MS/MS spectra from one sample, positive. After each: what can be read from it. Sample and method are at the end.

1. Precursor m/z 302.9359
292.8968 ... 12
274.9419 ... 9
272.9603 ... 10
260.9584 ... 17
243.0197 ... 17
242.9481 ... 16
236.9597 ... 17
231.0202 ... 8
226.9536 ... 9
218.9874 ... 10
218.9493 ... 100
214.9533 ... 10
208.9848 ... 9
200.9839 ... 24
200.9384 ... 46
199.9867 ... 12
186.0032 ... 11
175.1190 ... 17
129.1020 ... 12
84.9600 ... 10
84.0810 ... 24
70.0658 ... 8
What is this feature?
Likely inorganic or metal-containing ion. Confidence 0.65. Observed at 13 s.

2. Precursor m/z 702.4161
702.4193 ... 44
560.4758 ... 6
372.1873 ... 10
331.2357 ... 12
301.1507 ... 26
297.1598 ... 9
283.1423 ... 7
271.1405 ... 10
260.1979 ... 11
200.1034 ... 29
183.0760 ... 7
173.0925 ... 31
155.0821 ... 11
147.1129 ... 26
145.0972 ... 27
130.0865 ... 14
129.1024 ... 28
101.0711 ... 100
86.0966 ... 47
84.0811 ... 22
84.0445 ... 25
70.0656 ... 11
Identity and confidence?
Best ion formula, uncertain: C30H56N9O10+. This ion alone may not settle the call. Confidence 0.60. Observed at 30 s.
Assigned peaks: m/z 70.0656 C4H8N+; m/z 84.0445 C4H6NO+; m/z 84.0811 C5H10N+; m/z 86.0966 C5H12N+; m/z 101.0711 C4H9N2O+; m/z 130.0865 C6H12NO2+; m/z 145.0972 C6H13N2O2+; m/z 147.1129 C6H15N2O2+; m/z 155.0821 C7H11N2O2+; m/z 173.0925 C7H13N2O3+; m/z 183.0760 C8H11N2O3+; m/z 200.1034 C8H14N3O3+; m/z 260.1979 C12H26N3O3+; m/z 283.1423 C13H15N8+; m/z 297.1598 C18H21N2O2+; m/z 702.4193 precursor

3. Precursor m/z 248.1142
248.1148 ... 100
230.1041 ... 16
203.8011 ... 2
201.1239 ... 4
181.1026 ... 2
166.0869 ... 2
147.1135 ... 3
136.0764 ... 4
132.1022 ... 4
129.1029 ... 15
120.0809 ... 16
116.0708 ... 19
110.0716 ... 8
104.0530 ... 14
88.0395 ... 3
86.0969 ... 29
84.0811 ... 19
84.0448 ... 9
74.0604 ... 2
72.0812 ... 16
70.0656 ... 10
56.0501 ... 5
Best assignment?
Precursor loses H2O to 230.1041. Tentative formulas, best first: C11H14N5O2+, score 0.89. If right, neutral C11H13N5O2, [M+H]+. Under C11H14N5O2+: assigned ions: 230.1041 C11H12N5O+, 166.0869 C9H12NO2+, 136.0764 C8H10NO+, 120.0809 C8H10N+, 116.0708 C5H10NO2+, 110.0716 C5H8N3+, 88.0395 C3H6NO2+, 84.0811 C5H10N+, 84.0448 C4H6NO+, 74.0604 C3H8NO+, 72.0812 C4H10N+, 70.0656 C4H8N+, 56.0501 C3H6N+. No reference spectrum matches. Observed at 46 s.

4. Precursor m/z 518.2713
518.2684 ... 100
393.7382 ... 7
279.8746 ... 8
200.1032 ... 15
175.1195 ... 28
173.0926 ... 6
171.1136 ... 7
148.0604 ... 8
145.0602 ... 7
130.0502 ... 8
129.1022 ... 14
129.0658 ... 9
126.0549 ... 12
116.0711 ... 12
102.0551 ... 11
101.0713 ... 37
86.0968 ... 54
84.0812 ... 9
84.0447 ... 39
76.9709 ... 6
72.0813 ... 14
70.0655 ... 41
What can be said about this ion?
Best ion formula, uncertain: C22H37N7NaO6+. This ion alone may not settle the call. Confidence 0.67. Observed at 47 s.
Assigned peaks: m/z 70.0655 C4H8N+; m/z 72.0813 C4H10N+; m/z 84.0447 C4H6NO+; m/z 84.0812 C5H10N+; m/z 86.0968 C5H12N+; m/z 101.0713 C4H9N2O+; m/z 102.0551 C4H8NO2+; m/z 116.0711 C5H10NO2+; m/z 126.0549 C6H8NO2+; m/z 129.0658 C5H9N2O2+; m/z 130.0502 C5H8NO3+; m/z 145.0602 C5H9N2O3+; m/z 171.1136 C8H15N2O2+; m/z 173.0926 C7H13N2O3+; m/z 175.1195 C6H15N4O2+; m/z 200.1032 C8H14N3O3+; m/z 518.2684 precursor

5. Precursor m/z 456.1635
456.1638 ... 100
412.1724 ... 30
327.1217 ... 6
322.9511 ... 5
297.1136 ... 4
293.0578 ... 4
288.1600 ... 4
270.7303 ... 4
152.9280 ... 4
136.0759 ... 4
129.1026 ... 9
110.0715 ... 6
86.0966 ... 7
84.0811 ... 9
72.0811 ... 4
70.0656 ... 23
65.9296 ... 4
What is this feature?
Best ion formula, uncertain: C20H22N7O6+. This ion alone may not settle the call. Confidence 0.71. Observed at 48 s.
Assigned peaks: m/z 70.0656 C4H8N+; m/z 72.0811 C4H10N+; m/z 84.0811 C5H10N+; m/z 86.0966 C5H12N+; m/z 110.0715 C5H8N3+; m/z 136.0759 C8H10NO+; m/z 412.1724 C19H22N7O4+ loss of CO2; m/z 456.1638 precursor

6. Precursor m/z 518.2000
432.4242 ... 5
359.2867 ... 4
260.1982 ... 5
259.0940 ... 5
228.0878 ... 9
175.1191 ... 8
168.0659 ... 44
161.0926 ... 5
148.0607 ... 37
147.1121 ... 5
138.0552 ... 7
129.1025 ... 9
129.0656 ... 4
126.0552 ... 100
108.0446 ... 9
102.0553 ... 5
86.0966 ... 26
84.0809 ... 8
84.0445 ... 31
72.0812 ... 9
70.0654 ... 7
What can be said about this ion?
Fragments with one fitting formula: 168.0659 C8H10NO3+, 161.0926 C6H13N2O3+, 138.0552 C7H8NO2+, 126.0552 C6H8NO2+, 108.0446 C6H6NO+, 102.0553 C4H8NO2+, 86.0966 C5H12N+, 84.0809 C5H10N+, 84.0445 C4H6NO+, 72.0812 C4H10N+, 70.0654 C4H8N+. Often a marker: 86.0966 (leucine or isoleucine immonium), 84.0445 (glutamate or glutamine fragment); isomers are possible. No confident formula. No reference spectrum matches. Observed at 53 s.

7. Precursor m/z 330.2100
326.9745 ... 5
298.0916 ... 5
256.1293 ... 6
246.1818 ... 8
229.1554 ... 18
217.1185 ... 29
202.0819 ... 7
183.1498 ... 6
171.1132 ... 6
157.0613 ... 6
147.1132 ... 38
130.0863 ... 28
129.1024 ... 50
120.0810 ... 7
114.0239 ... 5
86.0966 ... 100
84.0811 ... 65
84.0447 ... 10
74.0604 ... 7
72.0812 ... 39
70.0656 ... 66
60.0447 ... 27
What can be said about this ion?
Tentative formulas, best first: C17H32NO3S+, score 0.52. If right, neutral C17H31NO3S, [M+H]+. Under C17H32NO3S+: peaks explained: 130.0863 C6H12NO2+, 120.0810 C8H10N+, 86.0966 C5H12N+, 84.0811 C5H10N+, 84.0447 C4H6NO+, 74.0604 C3H8NO+, 72.0812 C4H10N+, 70.0656 C4H8N+, 60.0447 C2H6NO+. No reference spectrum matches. Observed at 62 s.

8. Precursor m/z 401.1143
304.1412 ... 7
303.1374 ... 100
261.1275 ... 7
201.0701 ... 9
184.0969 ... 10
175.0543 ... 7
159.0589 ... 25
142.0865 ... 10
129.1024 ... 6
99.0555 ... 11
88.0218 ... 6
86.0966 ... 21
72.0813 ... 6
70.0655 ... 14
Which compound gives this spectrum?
[M+H]+ of C13H25N2O8PS; best candidate, uncertain: S-acetylphosphopantotheine, CC(=O)SCCNC(=O)CCNC(=O)C(O)C(C)(C)COP(=O)(O)O. Likely class: Carboxylic acids and derivatives. Confidence 0.68. Observed at 69 s.
Possible structures for C13H25N2O8PS [M+H]+ (probability): S-acetylphosphopantotheine, CC(=O)SCCNC(=O)CCNC(=O)C(O)C(C)(C)COP(=O)(O)O 0.68; not listed 0.32
Assigned peaks: m/z 70.0655 C4H8N+; m/z 72.0813 C4H10N+; m/z 86.0966 C5H12N+; m/z 88.0218 C3H6NS+; m/z 99.0555 C4H7N2O+; m/z 142.0865 C7H12NO2+; m/z 159.0589 C6H11N2OS+; m/z 175.0543 C6H11N2O2S+; m/z 184.0969 C9H14NO3+; m/z 201.0701 C8H13N2O2S+; m/z 261.1275 C11H21N2O3S+; m/z 303.1374 C13H23N2O4S+ loss of H3PO4

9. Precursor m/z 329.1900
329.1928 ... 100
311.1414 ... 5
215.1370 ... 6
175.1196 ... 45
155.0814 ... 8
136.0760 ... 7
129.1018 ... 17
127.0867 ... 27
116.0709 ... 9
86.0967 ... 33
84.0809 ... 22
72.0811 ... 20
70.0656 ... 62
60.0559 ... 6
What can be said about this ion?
Fragments with one fitting formula: 136.0760 C8H10NO+, 127.0867 C6H11N2O+, 116.0709 C5H10NO2+, 86.0967 C5H12N+, 84.0809 C5H10N+, 72.0811 C4H10N+, 70.0656 C4H8N+. Often a marker: 86.0967 (leucine or isoleucine immonium), 84.0809 (lysine or pipecolate immonium), 70.0656 (proline immonium); isomers are possible. No confident formula. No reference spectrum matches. Observed at 97 s.

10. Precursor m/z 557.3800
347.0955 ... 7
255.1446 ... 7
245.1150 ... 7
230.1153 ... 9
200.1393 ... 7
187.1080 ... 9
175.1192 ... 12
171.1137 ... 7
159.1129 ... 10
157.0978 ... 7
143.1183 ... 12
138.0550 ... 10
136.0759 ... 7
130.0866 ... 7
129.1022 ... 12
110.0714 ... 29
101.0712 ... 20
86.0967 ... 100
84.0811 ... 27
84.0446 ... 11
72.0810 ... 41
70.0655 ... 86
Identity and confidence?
Fragments with one fitting formula: 157.0978 C7H13N2O2+, 143.1183 C7H15N2O+, 136.0759 C8H10NO+, 130.0866 C6H12NO2+, 110.0714 C5H8N3+, 101.0712 C4H9N2O+, 86.0967 C5H12N+, 84.0811 C5H10N+, 84.0446 C4H6NO+, 72.0810 C4H10N+, 70.0655 C4H8N+. Often a marker: 110.0714 (histidine immonium), 86.0967 (leucine or isoleucine immonium), 84.0811 (lysine or pipecolate immonium); isomers are possible. No confident formula. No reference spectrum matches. Observed at 132 s.

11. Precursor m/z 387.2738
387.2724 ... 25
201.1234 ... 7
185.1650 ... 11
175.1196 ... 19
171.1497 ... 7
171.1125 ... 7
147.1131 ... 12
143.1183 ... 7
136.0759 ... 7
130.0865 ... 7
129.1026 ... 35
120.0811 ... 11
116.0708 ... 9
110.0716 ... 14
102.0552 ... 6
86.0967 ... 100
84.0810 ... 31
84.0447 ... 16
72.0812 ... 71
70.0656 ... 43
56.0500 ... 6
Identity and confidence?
Likely formula C17H34N6O4 ([M+H]+, ion C17H35N6O4+). Confidence 0.76. Observed at 134 s.
Assigned peaks: m/z 56.0500 C3H6N+; m/z 70.0656 C4H8N+; m/z 72.0812 C4H10N+; m/z 84.0447 C4H6NO+; m/z 84.0810 C5H10N+; m/z 86.0967 C5H12N+; m/z 102.0552 C4H8NO2+; m/z 110.0716 C5H8N3+; m/z 116.0708 C5H10NO2+; m/z 120.0811 C8H10N+; m/z 130.0865 C6H12NO2+; m/z 136.0759 C8H10NO+; m/z 143.1183 C7H15N2O+; m/z 147.1131 C6H15N2O2+; m/z 171.1125 C8H15N2O2+; m/z 171.1497 C9H19N2O+; m/z 175.1196 C6H15N4O2+; m/z 185.1650 C10H21N2O+; m/z 201.1234 C9H17N2O3+; m/z 387.2724 precursor

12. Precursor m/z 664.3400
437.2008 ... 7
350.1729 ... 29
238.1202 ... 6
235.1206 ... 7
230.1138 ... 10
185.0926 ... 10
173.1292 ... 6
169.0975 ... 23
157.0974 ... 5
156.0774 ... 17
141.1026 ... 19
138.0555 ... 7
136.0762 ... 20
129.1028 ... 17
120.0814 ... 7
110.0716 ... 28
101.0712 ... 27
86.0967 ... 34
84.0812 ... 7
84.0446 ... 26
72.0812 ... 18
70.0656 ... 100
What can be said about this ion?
Fragments with one fitting formula: 173.1292 C8H17N2O2+, 169.0975 C8H13N2O2+, 157.0974 C7H13N2O2+, 141.1026 C7H13N2O+, 138.0555 C7H8NO2+, 136.0762 C8H10NO+, 120.0814 C8H10N+, 110.0716 C5H8N3+, 101.0712 C4H9N2O+, 86.0967 C5H12N+, 84.0812 C5H10N+, 84.0446 C4H6NO+, 72.0812 C4H10N+, 70.0656 C4H8N+. Often a marker: 136.0762 (tyrosine immonium), 110.0716 (histidine immonium), 86.0967 (leucine or isoleucine immonium); isomers are possible. Tentative formulas, best first: C28H50N5O13+, score 0.12. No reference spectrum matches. Observed at 145 s.

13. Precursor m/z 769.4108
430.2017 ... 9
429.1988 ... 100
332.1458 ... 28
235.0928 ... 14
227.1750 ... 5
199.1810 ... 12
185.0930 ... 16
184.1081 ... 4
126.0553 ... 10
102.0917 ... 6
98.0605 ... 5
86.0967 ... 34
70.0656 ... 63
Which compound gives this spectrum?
Fragments with one fitting formula: 126.0553 C6H8NO2+, 102.0917 C5H12NO+, 98.0605 C5H8NO+, 86.0967 C5H12N+, 70.0656 C4H8N+. Often a marker: 86.0967 (leucine or isoleucine immonium), 70.0656 (proline immonium); isomers are possible. No confident formula. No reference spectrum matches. Observed at 149 s.

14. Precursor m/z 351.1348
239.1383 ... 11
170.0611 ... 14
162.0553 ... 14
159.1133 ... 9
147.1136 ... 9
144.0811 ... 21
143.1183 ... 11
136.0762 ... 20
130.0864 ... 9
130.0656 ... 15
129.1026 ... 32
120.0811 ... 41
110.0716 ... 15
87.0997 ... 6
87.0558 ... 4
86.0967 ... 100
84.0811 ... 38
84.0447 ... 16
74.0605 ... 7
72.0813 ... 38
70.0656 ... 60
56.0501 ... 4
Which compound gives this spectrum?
Best ion formula, uncertain: C20H19N2O4+. This ion alone may not settle the call. Confidence 0.59. Observed at 151 s.
Assigned peaks: m/z 56.0501 C3H6N+; m/z 70.0656 C4H8N+; m/z 72.0813 C4H10N+; m/z 74.0605 C3H8NO+; m/z 84.0447 C4H6NO+; m/z 84.0811 C5H10N+; m/z 87.0558 C3H7N2O+; m/z 120.0811 C8H10N+; m/z 130.0656 C9H8N+; m/z 130.0864 C6H12NO2+; m/z 136.0762 C8H10NO+; m/z 144.0811 C10H10N+; m/z 162.0553 C9H8NO2+; m/z 170.0611 C11H8NO+

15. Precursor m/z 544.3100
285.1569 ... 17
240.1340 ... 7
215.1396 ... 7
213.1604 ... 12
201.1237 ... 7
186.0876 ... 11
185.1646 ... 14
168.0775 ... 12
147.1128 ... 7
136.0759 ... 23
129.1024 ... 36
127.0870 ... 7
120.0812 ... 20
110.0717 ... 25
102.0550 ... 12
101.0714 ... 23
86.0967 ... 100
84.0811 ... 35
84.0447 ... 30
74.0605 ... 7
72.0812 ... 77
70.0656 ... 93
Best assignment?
Likely formula C26H43N5O6 ([M+Na]+, ion C26H43N5NaO6+). Likely class: Polypeptides. This ion alone may not settle the call. Confidence 0.84. Observed at 153 s.
Assigned peaks: m/z 70.0656 C4H8N+; m/z 72.0812 C4H10N+; m/z 74.0605 C3H8NO+; m/z 84.0447 C4H6NO+; m/z 84.0811 C5H10N+; m/z 86.0967 C5H12N+; m/z 101.0714 C4H9N2O+; m/z 102.0550 C4H8NO2+; m/z 110.0717 C5H8N3+; m/z 120.0812 C8H10N+; m/z 127.0870 C6H11N2O+; m/z 136.0759 C8H10NO+; m/z 147.1128 C6H15N2O2+; m/z 168.0775 C7H10N3O2+; m/z 185.1646 C10H21N2O+; m/z 186.0876 C7H12N3O3+; m/z 201.1237 C9H17N2O3+; m/z 213.1604 C11H21N2O2+; m/z 215.1396 C10H19N2O3+; m/z 240.1340 C11H18N3O3+

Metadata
Source: Mus musculus
Acquired on: Q Exactive
Preparation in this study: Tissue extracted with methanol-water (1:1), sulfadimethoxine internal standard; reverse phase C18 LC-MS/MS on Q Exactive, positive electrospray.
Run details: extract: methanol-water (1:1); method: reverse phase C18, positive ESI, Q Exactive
Title: ABX 3D Mouse Plates 1-16
Keywords: 3DMouse
